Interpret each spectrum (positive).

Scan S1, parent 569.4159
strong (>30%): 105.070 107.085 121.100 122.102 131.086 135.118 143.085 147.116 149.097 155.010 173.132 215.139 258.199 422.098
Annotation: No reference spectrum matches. No formula scored well. Fragments with one fitting formula: 173.132 C13H17+, 143.085 C11H11+, 135.118 C10H15+, 131.086 C10H11+, 105.070 C8H9+. Retention time: 762 s.

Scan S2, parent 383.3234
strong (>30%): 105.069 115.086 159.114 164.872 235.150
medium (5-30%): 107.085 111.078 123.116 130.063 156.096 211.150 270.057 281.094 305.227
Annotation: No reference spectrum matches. No formula scored well. Fragments with one fitting formula: 123.116 C9H15+, 115.086 C5H11N2O+, 105.069 C8H9+. Retention time: 762 s.

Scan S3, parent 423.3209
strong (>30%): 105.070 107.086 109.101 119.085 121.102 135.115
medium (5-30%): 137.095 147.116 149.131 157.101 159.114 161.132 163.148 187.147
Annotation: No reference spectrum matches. Formula candidates: C24H43N2O4+ (88% of fragment height). If C24H43N2O4+: assigned ions: 187.147 C14H19+, 163.148 C12H19+, 161.132 C12H17+, 157.101 C12H13+, 149.131 C11H17+, 147.116 C11H15+, 137.095 C9H13O+, 135.115 C10H15+, 119.085 C9H11+, 109.101 C8H13+, 107.086 C8H11+, 105.070 C8H9+. Retention time: 763 s.

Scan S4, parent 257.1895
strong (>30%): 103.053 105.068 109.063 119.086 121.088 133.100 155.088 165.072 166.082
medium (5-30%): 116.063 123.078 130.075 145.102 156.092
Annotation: Ion formula C18H25O+; adduct and structure open. A better scan would help confirm this. Retention time: 766 s.
Peak assignments: 103.053 C8H7+; 105.068 C8H9+; 109.063 C7H9O+; 119.086 C9H11+; 145.102 C11H13+

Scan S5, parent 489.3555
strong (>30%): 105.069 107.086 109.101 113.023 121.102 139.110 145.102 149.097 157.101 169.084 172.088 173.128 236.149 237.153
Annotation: Tentative composition C30H49O5+. Retention time: 767 s.
Peak assignments: 105.069 C8H9+; 107.086 C8H11+; 109.101 C8H13+; 113.023 C5H5O3+; 139.110 C9H15O+; 145.102 C11H13+; 149.097 C10H13O+; 157.101 C12H13+; 169.084 C9H13O3+

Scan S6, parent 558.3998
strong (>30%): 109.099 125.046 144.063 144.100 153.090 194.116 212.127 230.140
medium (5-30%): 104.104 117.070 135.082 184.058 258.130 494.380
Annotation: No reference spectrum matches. No formula scored well. Mass differences fit CH2O2 + H2O to 494.380. Fragments with one fitting formula: 117.070 C9H9+. Retention time: 770 s.

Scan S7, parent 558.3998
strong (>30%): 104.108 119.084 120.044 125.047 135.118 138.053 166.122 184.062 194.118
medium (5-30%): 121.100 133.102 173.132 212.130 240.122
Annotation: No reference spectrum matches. No formula scored well. Fragments with one fitting formula: 173.132 C13H17+, 104.108 C5H14NO+. Often a marker: 104.108 (choline); isomers are possible. Retention time: 771 s.

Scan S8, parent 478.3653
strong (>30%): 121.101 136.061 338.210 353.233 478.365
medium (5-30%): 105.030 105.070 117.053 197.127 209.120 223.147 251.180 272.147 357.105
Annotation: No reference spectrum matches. No formula scored well. Fragments with one fitting formula: 117.053 C5H9O3+, 105.070 C8H9+. Retention time: 773 s.

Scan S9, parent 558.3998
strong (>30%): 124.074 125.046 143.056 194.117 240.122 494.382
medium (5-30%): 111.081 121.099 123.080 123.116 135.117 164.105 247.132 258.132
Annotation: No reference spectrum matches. No formula scored well. Mass differences fit CH2O2 + H2O to 494.382. Fragments with one fitting formula: 135.117 C10H15+, 123.116 C9H15+, 111.081 C7H11O+. Retention time: 773 s.

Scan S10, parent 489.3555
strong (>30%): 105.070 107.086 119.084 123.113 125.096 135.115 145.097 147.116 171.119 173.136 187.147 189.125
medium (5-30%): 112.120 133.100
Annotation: Tentative composition C30H49O5+. Retention time: 774 s.
Peak assignments: 105.070 C8H9+; 107.086 C8H11+; 119.084 C9H11+; 125.096 C8H13O+; 147.116 C11H15+; 187.147 C14H19+; 189.125 C13H17O+

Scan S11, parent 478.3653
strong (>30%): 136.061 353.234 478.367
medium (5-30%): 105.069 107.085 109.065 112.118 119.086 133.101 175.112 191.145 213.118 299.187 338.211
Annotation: Tentative composition C25H53NO5P+. This ion alone may not settle the call. Retention time: 775 s.

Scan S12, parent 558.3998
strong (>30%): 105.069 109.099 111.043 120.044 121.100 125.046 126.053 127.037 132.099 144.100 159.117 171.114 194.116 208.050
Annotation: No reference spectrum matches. No formula scored well. Fragments with one fitting formula: 159.117 C12H15+, 105.069 C8H9+. Retention time: 775 s.

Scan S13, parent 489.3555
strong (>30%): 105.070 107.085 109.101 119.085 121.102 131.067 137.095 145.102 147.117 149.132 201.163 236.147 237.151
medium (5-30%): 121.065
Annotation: Ion formula C30H49O5+; adduct and structure open. A better scan would help confirm this. Retention time: 777 s.
Ranked candidates for C30H48O5 [M+H]+: Asiatic Acid, CC1CCC2(C(=O)O)CCC3(C)C(=CCC4C5(C)CC(O)C(O)C(C)(CO)C5CCC43C)C2C1C, p=0.11; not listed, p=0.89
Peak assignments: 105.070 C8H9+; 107.085 C8H11+; 109.101 C8H13+; 119.085 C9H11+; 121.065 C8H9O+; 137.095 C9H13O+; 145.102 C11H13+; 147.117 C11H15+; 149.132 C11H17+; 201.163 C15H21+

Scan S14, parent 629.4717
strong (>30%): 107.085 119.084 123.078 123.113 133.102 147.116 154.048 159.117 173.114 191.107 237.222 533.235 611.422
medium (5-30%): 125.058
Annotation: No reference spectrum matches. No formula scored well. Fragments with one fitting formula: 159.117 C12H15+, 107.085 C8H11+. Retention time: 778 s.

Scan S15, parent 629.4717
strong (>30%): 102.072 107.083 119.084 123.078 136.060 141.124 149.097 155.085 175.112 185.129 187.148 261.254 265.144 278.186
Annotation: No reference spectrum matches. No formula scored well. Retention time: 778 s.

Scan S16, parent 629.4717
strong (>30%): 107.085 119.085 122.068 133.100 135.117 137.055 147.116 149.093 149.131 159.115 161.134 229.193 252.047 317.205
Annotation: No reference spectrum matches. No formula scored well. Fragments with one fitting formula: 135.117 C10H15+, 107.085 C8H11+. Retention time: 780 s.

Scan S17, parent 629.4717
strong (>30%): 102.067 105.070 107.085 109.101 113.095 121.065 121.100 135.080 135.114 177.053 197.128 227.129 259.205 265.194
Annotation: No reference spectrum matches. No formula scored well. Fragments with one fitting formula: 109.101 C8H13+, 105.070 C8H9+. Retention time: 781 s.

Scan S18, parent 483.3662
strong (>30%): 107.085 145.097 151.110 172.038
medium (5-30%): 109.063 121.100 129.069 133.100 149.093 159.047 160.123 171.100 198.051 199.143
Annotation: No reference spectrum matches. No formula scored well. Fragments with one fitting formula: 107.085 C8H11+. Retention time: 782 s.

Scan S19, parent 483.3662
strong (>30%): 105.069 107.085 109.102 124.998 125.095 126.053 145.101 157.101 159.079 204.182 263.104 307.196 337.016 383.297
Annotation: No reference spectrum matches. No formula scored well. Fragments with one fitting formula: 157.101 C12H13+, 145.101 C11H13+, 109.102 C8H13+, 107.085 C8H11+, 105.069 C8H9+. Retention time: 783 s.

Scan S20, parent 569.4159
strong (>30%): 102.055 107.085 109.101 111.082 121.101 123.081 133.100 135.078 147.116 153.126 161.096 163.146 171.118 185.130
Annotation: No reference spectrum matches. No formula scored well. Fragments with one fitting formula: 123.081 C8H11O+, 109.101 C8H13+, 102.055 C4H8NO2+. Retention time: 785 s.

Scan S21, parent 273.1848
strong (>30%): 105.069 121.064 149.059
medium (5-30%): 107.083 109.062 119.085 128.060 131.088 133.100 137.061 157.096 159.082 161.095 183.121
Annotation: Tentative composition C18H25O2+. Retention time: 786 s.
Peak assignments: 105.069 C8H9+; 119.085 C9H11+; 121.064 C8H9O+; 149.059 C9H9O2+; 161.095 C11H13O+

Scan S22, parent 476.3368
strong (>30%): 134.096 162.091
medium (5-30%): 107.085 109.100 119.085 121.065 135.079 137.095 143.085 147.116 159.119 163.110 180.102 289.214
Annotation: Tentative composition C28H46NO5+. Retention time: 786 s.
Peak assignments: 107.085 C8H11+; 109.100 C8H13+; 119.085 C9H11+; 121.065 C8H9O+; 134.096 C9H12N+; 135.079 C9H11O+; 137.095 C9H13O+; 143.085 C11H11+; 147.116 C11H15+; 162.091 C10H12NO+; 163.110 C11H15O+; 180.102 C10H14NO2+; 289.214 C19H29O2+

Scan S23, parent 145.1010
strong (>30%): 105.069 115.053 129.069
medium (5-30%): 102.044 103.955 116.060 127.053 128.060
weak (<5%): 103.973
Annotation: Ion formula C11H13+; adduct and structure open. A better scan would help confirm this. Retention time: 797 s.
Peak assignments: 105.069 C8H9+ (loss of C3H4); 115.053 C9H7+ (loss of C2H6); 129.069 C10H9+ (loss of CH4)

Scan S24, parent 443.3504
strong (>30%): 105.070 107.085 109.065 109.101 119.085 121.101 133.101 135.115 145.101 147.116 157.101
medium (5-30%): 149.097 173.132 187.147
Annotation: Tentative composition C29H47O3+. Retention time: 797 s.
Peak assignments: 105.070 C8H9+; 107.085 C8H11+; 109.065 C7H9O+; 109.101 C8H13+; 119.085 C9H11+; 145.101 C11H13+; 147.116 C11H15+; 157.101 C12H13+; 173.132 C13H17+; 187.147 C14H19+

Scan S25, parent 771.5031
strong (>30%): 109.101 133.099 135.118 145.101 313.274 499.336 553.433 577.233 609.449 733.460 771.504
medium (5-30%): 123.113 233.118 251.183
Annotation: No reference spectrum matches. No formula scored well. Mass differences fit C6H10O5 to 609.449. Fragments with one fitting formula: 145.101 C11H13+, 109.101 C8H13+. Retention time: 800 s.

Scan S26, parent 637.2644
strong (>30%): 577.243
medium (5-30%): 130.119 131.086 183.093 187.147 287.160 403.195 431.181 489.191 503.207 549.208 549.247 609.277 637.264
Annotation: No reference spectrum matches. No formula scored well. Mass differences fit C2H4O2 to 577.243. Fragments with one fitting formula: 131.086 C10H11+. Retention time: 801 s.

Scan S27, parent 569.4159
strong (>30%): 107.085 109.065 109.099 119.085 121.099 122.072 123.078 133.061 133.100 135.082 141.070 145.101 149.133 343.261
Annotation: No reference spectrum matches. No formula scored well. Fragments with one fitting formula: 149.133 C11H17+, 145.101 C11H13+, 141.070 C11H9+. Retention time: 801 s.

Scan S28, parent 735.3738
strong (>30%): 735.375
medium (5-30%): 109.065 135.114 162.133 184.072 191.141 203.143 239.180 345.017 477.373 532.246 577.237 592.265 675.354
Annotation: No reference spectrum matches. No formula scored well. Mass differences fit C2H4O2 to 675.354. Retention time: 802 s.

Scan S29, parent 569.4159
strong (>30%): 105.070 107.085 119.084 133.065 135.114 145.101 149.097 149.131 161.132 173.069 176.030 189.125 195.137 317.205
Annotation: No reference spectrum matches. No formula scored well. Fragments with one fitting formula: 161.132 C12H17+, 145.101 C11H13+, 105.070 C8H9+. Retention time: 803 s.

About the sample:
Organism: Oldenlandia diffusa
Mass spectrometer: 6545 Q-TOF LC/MS
Study design: Herbal medicine extract of Oldenlandia diffusa (BHSSC) was prepared with 50% ethanol and profiled by LC-Q-TOF in positive ion mode. Five replicate data-dependent acquisition runs are provided with no comparison groups.
Preparation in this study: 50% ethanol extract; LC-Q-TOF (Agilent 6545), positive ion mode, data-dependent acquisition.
Extract: 50% ethanol
Material: herbal medicine (traditional Chinese medicine) extract
Project: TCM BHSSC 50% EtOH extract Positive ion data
